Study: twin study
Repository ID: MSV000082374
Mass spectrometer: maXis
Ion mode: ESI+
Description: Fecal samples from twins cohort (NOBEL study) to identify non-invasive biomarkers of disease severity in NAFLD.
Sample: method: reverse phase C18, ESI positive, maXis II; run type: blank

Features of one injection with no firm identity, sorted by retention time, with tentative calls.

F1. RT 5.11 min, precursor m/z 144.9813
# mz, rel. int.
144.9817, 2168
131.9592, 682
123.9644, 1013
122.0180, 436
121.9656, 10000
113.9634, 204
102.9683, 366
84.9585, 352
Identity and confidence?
Likely inorganic or metal-containing ion.

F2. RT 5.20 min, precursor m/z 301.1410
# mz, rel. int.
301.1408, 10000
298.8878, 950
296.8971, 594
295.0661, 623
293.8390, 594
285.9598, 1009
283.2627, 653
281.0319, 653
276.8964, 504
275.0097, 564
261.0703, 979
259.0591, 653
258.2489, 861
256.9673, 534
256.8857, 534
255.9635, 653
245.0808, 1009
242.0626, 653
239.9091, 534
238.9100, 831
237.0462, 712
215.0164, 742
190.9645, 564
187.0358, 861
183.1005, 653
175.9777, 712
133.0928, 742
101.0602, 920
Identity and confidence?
Best ion formula, uncertain: C16H22NaO4+.

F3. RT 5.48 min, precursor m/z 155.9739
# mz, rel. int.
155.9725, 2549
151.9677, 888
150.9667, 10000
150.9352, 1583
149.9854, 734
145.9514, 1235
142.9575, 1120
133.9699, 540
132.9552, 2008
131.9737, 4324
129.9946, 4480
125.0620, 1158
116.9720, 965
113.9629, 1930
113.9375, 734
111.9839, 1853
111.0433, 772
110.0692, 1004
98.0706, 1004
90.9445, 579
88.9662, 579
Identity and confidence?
Likely inorganic or metal-containing ion.

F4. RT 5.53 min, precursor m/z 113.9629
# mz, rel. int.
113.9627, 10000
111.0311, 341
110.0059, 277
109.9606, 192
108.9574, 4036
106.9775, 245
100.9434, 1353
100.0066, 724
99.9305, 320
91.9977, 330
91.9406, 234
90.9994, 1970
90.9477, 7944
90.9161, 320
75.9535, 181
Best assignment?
Likely inorganic or metal-containing ion.

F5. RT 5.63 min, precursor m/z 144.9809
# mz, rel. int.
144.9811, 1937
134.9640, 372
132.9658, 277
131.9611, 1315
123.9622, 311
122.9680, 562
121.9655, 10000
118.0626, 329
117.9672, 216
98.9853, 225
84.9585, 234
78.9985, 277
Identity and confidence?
Likely inorganic or metal-containing ion.

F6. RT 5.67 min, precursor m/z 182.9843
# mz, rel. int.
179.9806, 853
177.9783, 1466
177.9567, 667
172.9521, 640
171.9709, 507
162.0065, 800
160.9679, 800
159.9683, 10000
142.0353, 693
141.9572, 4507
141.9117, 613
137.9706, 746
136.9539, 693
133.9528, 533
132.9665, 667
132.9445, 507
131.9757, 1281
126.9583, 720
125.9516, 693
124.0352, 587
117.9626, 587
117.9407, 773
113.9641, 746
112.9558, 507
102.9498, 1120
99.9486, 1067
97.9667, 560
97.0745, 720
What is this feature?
Likely inorganic or metal-containing ion. This scan alone may not settle the call.

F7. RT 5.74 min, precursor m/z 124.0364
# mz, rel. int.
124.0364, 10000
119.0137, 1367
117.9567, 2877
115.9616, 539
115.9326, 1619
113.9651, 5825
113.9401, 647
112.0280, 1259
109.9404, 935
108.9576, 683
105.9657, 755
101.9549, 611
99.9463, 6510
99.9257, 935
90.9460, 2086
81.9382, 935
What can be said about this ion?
Likely inorganic or metal-containing ion.

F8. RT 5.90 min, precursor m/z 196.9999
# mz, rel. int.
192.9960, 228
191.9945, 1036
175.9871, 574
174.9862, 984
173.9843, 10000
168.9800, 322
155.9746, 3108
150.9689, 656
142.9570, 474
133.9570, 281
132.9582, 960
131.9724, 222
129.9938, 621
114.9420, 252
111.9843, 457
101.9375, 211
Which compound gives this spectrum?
Likely inorganic or metal-containing ion.
